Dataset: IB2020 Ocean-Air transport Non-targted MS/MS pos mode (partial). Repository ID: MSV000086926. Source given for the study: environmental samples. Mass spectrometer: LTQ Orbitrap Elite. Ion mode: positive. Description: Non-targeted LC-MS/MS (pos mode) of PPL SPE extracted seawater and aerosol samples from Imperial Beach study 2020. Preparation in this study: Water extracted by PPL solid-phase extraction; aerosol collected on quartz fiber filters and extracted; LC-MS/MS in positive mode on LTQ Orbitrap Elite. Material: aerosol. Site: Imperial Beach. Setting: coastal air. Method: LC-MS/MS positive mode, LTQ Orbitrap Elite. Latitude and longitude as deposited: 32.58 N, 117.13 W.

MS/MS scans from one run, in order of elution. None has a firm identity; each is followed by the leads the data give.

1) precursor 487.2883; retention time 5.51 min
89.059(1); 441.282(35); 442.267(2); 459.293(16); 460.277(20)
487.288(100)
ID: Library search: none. Formula: undetermined. Precursor loses HCN to 460.277, CO to 459.293, CH2O2 to 441.282.

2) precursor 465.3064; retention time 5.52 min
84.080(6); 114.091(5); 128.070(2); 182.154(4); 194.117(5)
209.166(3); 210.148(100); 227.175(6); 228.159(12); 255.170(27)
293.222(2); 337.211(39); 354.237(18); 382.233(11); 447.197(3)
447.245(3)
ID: Best ion formula, uncertain: C24H41N4O5+.
Assigned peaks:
- 84.080 = C5H10N+
- 114.091 = C6H12NO+
- 182.154 = C11H20NO+
- 194.117 = C11H16NO2+
- 210.148 = C12H20NO2+
- 227.175 = C12H23N2O2+
- 228.159 = C12H22NO3+
- 255.170 = C13H23N2O3+
- 337.211 = C18H29N2O4+ loss of C6H12N2O
- 354.237 = C18H32N3O4+ loss of C6H9NO
- 382.233 = C19H32N3O5+ loss of C5H9N

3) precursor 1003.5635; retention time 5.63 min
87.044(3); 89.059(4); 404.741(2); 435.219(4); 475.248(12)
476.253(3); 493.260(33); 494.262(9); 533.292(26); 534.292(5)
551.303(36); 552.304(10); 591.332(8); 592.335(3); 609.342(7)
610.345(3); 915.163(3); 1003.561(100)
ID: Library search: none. Formula: undetermined. By mass alone: 89.059 C4H9O2+, 87.044 C4H7O2+.
